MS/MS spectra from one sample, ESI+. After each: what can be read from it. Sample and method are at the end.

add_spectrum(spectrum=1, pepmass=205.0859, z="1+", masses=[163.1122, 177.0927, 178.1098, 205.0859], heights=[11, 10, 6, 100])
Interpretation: The ion is C12H13O3+. A better scan would help confirm this. Eluted at 21.0 min.

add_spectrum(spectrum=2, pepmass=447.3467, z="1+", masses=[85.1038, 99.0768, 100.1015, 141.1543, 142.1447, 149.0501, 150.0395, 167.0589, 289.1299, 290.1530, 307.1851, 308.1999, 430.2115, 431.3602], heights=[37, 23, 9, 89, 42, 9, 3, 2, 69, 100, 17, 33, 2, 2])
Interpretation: Ion formula probably C28H47O4+. Much of the strong signal is not assigned to this ion. Eluted at 21.1 min.

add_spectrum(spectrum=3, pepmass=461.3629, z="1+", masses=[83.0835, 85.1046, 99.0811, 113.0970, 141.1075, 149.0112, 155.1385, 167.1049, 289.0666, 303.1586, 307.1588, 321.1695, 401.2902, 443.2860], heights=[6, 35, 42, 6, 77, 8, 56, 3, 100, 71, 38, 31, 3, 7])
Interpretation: Ion formula probably C29H49O4+. A better scan would help confirm this. Much of the strong signal is not assigned to this ion. Eluted at 21.1 min.

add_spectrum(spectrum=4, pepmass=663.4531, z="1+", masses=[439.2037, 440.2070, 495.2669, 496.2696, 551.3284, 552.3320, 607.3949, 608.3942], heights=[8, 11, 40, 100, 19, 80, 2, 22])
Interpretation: [M+H]+ of C42H63O4P; best candidate, uncertain: Tris(2,4-di-tert-butylphenyl)phosphate, CC(C)(C)c1ccc(OP(=O)(Oc2ccc(C(C)(C)C)cc2C(C)(C)C)Oc2ccc(C(C)(C)C)cc2C(C)(C)C)c(C(C)(C)C)c1. Eluted at 21.2 min.

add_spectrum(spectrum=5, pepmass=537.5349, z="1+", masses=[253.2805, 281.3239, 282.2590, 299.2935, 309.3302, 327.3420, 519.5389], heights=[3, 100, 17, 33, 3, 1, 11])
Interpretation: Ion formula probably C34H69N2O2+. A better scan would help confirm this. Much of the strong signal is not assigned to this ion. Eluted at 21.3 min.

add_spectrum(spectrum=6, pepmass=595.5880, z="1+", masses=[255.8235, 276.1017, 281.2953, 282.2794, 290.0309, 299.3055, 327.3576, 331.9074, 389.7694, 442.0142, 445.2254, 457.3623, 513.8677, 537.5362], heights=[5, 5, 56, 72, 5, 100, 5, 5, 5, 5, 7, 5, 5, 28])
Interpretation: Tentative formulas, best first: C36H75N4O2+ (63% of fragment height). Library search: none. Eluted at 21.3 min.

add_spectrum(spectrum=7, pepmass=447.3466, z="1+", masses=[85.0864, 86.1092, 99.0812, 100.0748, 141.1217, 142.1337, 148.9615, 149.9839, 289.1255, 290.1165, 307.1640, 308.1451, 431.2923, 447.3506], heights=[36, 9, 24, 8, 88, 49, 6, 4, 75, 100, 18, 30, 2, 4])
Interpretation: Ion formula probably C28H47O4+. A better scan would help confirm this. Much of the strong signal is not assigned to this ion. Eluted at 21.5 min.

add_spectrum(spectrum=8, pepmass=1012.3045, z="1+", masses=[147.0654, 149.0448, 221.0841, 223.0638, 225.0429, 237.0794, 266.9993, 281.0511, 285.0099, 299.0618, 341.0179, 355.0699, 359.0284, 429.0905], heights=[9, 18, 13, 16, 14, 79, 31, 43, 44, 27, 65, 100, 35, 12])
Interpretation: Low-mass fragments fit 149.0448 C5H9O5+, 147.0654 C6H11O4+. Formula: undetermined. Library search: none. Eluted at 21.5 min.

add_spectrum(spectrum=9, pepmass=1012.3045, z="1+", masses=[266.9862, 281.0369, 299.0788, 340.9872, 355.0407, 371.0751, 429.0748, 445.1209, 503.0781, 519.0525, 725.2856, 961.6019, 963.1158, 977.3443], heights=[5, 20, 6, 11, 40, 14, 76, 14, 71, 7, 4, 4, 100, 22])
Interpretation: Reads as siloxane background ion. A better scan would help confirm this. Estimated probability 0.93. Eluted at 21.5 min.

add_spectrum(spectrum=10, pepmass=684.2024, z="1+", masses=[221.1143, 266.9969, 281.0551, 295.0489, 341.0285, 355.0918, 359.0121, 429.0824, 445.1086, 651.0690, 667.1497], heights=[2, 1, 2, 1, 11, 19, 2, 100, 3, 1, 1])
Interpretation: Reads as siloxane background ion. A better scan would help confirm this. Estimated probability 0.93. Eluted at 21.6 min.

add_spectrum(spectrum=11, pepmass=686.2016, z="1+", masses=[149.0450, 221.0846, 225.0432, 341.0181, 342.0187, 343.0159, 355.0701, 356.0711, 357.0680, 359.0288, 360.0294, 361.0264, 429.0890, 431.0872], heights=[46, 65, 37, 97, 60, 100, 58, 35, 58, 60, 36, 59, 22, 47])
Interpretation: Low-mass fragments fit 149.0450 C5H9O5+. Formula: undetermined. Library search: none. Eluted at 21.6 min.

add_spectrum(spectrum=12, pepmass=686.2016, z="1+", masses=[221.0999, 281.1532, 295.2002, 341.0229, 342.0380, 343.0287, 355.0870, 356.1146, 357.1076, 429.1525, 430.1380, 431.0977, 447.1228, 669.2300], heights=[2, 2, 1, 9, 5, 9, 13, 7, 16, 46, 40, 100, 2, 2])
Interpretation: Reads as siloxane background ion. A better scan would help confirm this. Estimated probability 0.93. Eluted at 21.6 min.

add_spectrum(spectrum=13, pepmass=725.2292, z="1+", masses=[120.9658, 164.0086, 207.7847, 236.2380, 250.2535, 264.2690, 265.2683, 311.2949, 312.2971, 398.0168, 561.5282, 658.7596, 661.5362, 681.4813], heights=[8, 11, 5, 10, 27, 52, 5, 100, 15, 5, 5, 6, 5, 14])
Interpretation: Ion formula probably C33H41O18+. A better scan would help confirm this. Much of the strong signal is not assigned to this ion. Eluted at 21.6 min.

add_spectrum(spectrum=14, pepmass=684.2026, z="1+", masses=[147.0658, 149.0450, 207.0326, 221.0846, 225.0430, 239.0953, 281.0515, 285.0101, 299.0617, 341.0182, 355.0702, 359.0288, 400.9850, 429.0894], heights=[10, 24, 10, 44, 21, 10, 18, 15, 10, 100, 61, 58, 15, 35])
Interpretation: Low-mass fragments fit 149.0450 C5H9O5+, 147.0658 C6H11O4+. Formula: undetermined. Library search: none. Eluted at 21.7 min.

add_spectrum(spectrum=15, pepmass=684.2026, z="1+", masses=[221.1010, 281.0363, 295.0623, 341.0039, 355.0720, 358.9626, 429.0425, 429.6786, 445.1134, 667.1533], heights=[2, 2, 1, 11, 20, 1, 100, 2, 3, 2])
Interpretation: Reads as siloxane background ion. A better scan would help confirm this. Estimated probability 0.93. Eluted at 21.7 min.

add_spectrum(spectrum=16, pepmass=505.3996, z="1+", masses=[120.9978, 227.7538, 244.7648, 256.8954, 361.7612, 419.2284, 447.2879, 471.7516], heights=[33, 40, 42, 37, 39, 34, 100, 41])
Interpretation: Ion formula probably C30H53N2O4+. A better scan would help confirm this. Eluted at 21.8 min.

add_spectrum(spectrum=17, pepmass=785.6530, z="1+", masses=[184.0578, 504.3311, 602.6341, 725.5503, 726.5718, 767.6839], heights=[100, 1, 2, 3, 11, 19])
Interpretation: The ion is C45H90N2O6P+. A better scan would help confirm this. Much of the strong signal is not assigned to this ion. Eluted at 21.9 min.

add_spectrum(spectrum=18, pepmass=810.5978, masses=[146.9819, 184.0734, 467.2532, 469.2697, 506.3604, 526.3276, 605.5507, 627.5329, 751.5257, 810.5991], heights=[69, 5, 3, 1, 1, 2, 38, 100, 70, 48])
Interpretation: Precursor loses C3H9N to 751.5257. The ion is C44H86NNaO8P+. A better scan would help confirm this. Estimated probability 0.92. Eluted at 22.0 min.

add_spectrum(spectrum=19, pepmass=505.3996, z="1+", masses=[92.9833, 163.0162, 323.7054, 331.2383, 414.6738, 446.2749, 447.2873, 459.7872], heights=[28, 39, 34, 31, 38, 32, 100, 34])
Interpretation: Ion formula probably C30H53N2O4+. A better scan would help confirm this. Eluted at 22.0 min.

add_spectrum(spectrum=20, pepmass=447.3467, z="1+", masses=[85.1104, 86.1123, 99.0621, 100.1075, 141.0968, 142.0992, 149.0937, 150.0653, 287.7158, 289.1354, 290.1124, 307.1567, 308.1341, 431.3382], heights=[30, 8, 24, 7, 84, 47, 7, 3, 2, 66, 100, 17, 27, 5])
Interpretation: Ion formula probably C28H47O4+. A better scan would help confirm this. Much of the strong signal is not assigned to this ion. Eluted at 22.2 min.

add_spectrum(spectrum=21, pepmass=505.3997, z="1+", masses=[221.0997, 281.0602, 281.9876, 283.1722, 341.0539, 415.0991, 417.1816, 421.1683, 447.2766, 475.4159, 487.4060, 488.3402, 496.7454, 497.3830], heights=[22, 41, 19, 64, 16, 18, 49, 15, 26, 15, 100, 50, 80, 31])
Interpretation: Ion formula probably C30H53N2O4+. A better scan would help confirm this. Much of the strong signal is not assigned to this ion. Eluted at 22.3 min.

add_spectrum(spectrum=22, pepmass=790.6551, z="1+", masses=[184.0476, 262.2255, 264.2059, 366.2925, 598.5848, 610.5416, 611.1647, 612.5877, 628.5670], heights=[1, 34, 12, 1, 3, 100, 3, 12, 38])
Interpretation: Tentatively the lipid HexCer 42:3;O2 (C48H89NO8, [M+H-H2O]+). A better scan would help confirm this. Estimated probability 0.53. Eluted at 22.5 min.

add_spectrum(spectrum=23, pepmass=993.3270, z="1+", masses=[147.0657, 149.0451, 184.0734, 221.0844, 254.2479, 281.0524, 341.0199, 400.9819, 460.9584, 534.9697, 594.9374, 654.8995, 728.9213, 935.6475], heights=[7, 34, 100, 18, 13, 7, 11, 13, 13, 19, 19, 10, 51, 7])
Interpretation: Low-mass fragments fit 149.0451 C5H9O5+, 147.0657 C6H11O4+. Formula: undetermined. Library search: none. Eluted at 22.6 min.

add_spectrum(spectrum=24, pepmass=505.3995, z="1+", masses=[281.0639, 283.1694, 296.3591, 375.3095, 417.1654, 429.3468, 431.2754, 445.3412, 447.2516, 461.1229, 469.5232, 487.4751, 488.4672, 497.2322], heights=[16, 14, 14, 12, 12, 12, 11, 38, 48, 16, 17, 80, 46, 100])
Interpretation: Ion formula probably C30H53N2O4+. A better scan would help confirm this. Eluted at 22.6 min.

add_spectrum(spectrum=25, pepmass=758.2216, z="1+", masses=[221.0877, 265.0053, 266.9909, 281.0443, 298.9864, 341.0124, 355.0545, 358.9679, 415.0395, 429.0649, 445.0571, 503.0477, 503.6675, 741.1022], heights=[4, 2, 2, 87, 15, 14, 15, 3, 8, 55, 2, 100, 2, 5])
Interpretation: Reads as siloxane background ion. A better scan would help confirm this. Estimated probability 0.93. Eluted at 22.6 min.

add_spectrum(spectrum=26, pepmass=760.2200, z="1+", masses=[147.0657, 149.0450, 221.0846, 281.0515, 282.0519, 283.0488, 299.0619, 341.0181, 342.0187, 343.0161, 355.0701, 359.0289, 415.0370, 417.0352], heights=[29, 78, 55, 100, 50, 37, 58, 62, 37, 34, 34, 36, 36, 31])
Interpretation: Low-mass fragments fit 149.0450 C5H9O5+, 147.0657 C6H11O4+. Formula: undetermined. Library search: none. Eluted at 22.6 min.

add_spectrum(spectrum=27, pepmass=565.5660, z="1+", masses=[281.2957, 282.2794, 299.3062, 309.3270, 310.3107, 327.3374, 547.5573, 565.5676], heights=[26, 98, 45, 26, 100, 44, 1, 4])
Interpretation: Likely N-[2-(hexadecanoylamino)ethyl]octadecanamide, CCCCCCCCCCCCCCCCCC(=O)NCCNC(=O)CCCCCCCCCCCCCCC or a close isomer (C36H72N2O2, [M+H]+). Likely class: Fatty Acyls. Estimated probability 0.73. Eluted at 22.7 min.
Possible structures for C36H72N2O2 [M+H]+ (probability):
- 73% N-[2-(hexadecanoylamino)ethyl]octadecanamide, CCCCCCCCCCCCCCCCCC(=O)NCCNC(=O)CCCCCCCCCCCCCCC
- 27% something else

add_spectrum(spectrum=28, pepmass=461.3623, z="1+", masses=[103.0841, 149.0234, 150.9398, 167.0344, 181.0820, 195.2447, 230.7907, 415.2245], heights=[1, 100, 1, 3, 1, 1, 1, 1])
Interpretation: Ion C29H49O4+, likely [M+H]+ of C29H48O4; structure open. Likely class: Benzene and substituted derivatives. Estimated probability 0.98. Eluted at 22.7 min.
Possible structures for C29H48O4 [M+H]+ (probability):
- 23% 1-O-decyl 2-O-undecyl benzene-1,2-dicarboxylate, CCCCCCCCCCCOC(=O)c1ccccc1C(=O)OCCCCCCCCCC
- 11% 2-henicosoxycarbonylbenzoic acid, CCCCCCCCCCCCCCCCCCCCCOC(=O)c1ccccc1C(=O)O
- 66% something else

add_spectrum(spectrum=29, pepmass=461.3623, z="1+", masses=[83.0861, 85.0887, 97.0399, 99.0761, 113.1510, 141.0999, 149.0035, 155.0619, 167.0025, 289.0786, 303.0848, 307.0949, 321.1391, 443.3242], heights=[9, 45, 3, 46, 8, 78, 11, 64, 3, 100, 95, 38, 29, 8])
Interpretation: The ion is C29H49O4+. A better scan would help confirm this. Much of the strong signal is not assigned to this ion. Eluted at 22.7 min.

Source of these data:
Acquired on: LTQ Velos ETD
Method: lipidomics LC-MS/MS positive mode
Run type: pooled QC
Data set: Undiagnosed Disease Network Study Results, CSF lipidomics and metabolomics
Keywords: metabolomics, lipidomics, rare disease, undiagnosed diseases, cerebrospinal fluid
